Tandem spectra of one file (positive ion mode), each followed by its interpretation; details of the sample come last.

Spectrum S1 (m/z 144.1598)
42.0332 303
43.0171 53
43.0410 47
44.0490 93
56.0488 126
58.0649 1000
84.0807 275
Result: Unassigned. Retention time: 97 s.

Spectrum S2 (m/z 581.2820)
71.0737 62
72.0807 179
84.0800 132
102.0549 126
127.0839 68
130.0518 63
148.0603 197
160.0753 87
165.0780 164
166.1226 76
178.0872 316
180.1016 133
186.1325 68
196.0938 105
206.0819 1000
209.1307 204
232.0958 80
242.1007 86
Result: By mass alone: 166.1226 C10H16NO+, 102.0549 C4H8NO2+, 84.0800 C5H10N+, 72.0807 C4H10N+. Retention time: 109 s.

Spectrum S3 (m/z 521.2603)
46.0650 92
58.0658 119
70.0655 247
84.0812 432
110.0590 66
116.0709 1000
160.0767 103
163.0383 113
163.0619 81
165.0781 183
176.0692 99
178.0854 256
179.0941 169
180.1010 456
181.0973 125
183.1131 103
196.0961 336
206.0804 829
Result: By mass alone: 116.0709 C5H10NO2+, 84.0812 C5H10N+, 70.0655 C4H8N+, 46.0650 C2H8N+. Retention time: 193 s.

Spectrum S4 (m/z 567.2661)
86.0959 68 C5H12N+
164.0696 61 C9H10NO2+
171.1128 113 C8H15N2O2+
192.0661 1000
211.1436 49 C11H19N2O2+
259.1309 53
263.1388 80 C14H19N2O3+
291.1331 638 C15H19N2O4+
309.1451 214 C18H19N3O2+•
358.1973 278
420.2143 80
429.2308 53
549.2575 86
567.2642 195 precursor
Result: Tentative composition C26H39N4O10+. A better scan would help confirm this. Retention time: 176 s.

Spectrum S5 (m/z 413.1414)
57.0333 43 C3H5O+
109.0513 40 C4H5N4+
120.0652 510 C4H10NO3+
136.0610 754
137.0574 51
162.0405 684 C6H4N5O+
225.0205 106
281.0989 1000 C10H13N6O4+ (loss of C5H8O4)
304.9721 83
Result: Likely N6-Threonylcarbamoyladenosine, CC(O)C(NC(=O)Nc1ncnc2c1ncn2C1OC(CO)C(O)C1O)C(=O)O (C15H20N6O8, [M+H]+). Class: Purine nucleosides. Retention time: 158 s.
Structure candidates for C15H20N6O8 [M+H]+, most likely first: N6-Threonylcarbamoyladenosine, CC(O)C(NC(=O)Nc1ncnc2c1ncn2C1OC(CO)C(O)C1O)C(=O)O (75%); something else (25%)

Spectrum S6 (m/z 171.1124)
40.9690 74
41.0387 155 C3H5+ (loss of C5H10N2O2)
69.0699 288 C5H9+ (loss of C3H6N2O2)
73.0398 83 C2H5N2O+ (loss of C6H10O)
75.0539 110
86.0954 306 C5H12N+ (loss of C3H3NO2)
94.9639 343
97.0640 142 C6H9O+ (loss of C2H6N2O)
98.0967 89 C6H12N+ (loss of C2H3NO2)
101.0342 95 C3H5N2O2+ (loss of C5H10)
103.9402 209
111.9674 59
114.0918 119 C6H12NO+ (loss of C2H3NO)
126.0922 73
130.0079 131
143.1170 158 C7H15N2O+ (loss of CO)
153.0194 264
171.1123 1000 precursor
Result: Tentative composition C8H15N2O2+. Retention time: 178 s.

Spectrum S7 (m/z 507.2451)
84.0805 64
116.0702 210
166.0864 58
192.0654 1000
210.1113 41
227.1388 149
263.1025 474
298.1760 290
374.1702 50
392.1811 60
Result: Candidate ion formulas, none certain: C24H35N4O8+ 0.22. By mass alone: 166.0864 C9H12NO2+, 116.0702 C5H10NO2+, 84.0805 C5H10N+. Retention time: 195 s.

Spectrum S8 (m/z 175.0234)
43.0166 129
61.9915 101
68.9965 364 C3HO2+ (loss of C3H6O4)
72.0794 97
111.0070 605 C5H3O3+ (loss of CH2O2 + H2O)
111.0905 101
113.9659 90
115.0021 98 C4H3O4+ (loss of C2H4O2)
139.0022 1000
140.0071 57
157.0130 96 C6H5O5+ (loss of H2O)
Result: Ion C6H7O6+, likely [M+H]+ of C6H6O6; structure open. A better scan would help confirm this. Retention time: 120 s.

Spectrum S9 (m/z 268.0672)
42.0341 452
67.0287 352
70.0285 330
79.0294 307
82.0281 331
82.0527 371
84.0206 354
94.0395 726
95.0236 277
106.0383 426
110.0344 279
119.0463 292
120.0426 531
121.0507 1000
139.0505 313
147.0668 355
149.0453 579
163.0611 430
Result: Candidate ion formulas, none certain: C9H10N5O5+ 0.67. If right, neutral C9H9N5O5, [M+H]+. Assuming C9H10N5O5+: peaks explained: 163.0611 C7H7N4O+, 149.0453 C6H5N4O+, 147.0668 C7H7N4+, 139.0505 C6H7N2O2+, 121.0507 C5H5N4+, 110.0344 C4H4N3O+, 95.0236 C4H3N2O+, 94.0395 C4H4N3+, 82.0281 C4H4NO+, 79.0294 C4H3N2+, 70.0285 C3H4NO+, 67.0287 C3H3N2+, 42.0341 C2H4N+. Retention time: 205 s.

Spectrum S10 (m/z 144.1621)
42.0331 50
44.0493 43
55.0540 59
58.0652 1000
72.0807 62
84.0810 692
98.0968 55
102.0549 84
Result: By mass alone: 72.0807 C4H10N+. Retention time: 109 s.

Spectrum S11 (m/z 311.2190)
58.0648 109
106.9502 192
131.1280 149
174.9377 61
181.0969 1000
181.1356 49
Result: Candidate ion formulas, none certain: C14H27N6O2+ 0.24. By mass alone: 131.1280 C5H15N4+, 58.0648 C3H8N+. Retention time: 87 s.

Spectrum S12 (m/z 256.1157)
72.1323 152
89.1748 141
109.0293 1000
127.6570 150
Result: Ion formula C10H19NNaO5+; adduct and structure open. This ion alone may not settle the call. Retention time: 217 s.

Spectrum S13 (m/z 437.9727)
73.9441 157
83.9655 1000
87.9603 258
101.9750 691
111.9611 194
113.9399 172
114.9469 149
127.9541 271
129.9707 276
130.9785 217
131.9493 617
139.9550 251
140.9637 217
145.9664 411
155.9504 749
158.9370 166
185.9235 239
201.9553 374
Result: Reads as inorganic or metal-containing ion. Retention time: 116 s.

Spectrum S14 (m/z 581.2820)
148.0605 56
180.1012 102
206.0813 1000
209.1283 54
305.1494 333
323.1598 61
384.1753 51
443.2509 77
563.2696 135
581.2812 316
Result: Candidate ion formulas, none certain: C27H41N4O10+ 0.22; C30H42N2NaO8+ 0.22. Losses from the precursor: H2O to 563.2696. Retention time: 191 s.

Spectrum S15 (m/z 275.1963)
60.0812 115 C3H10N+
114.0543 93 C5H8NO2+ (loss of C8H19NO2)
141.0891 188
170.1179 662 C9H16NO2+ (loss of C4H11NO2)
187.9888 40
216.1227 1000 C10H18NO4+ (loss of C3H9N)
Result: Ion C13H27N2O4+, likely [M+H]+ of C13H26N2O4; structure open. A better scan would help confirm this. Retention time: 177 s.

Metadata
Sample origin: Aspergillus section Flavi
Mass spectrometer: Agilent Quadrupole Time-of-Flight LC/MS
Preparation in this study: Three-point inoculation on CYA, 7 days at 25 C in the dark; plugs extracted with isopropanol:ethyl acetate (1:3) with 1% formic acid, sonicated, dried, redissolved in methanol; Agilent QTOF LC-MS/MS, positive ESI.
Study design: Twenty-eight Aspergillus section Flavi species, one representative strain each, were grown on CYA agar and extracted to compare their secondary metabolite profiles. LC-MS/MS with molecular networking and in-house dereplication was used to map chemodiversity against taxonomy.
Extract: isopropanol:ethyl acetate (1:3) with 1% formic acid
Medium: Czapek yeast agar (CYA)
Material: agar culture plugs
Time: 7 days
Title: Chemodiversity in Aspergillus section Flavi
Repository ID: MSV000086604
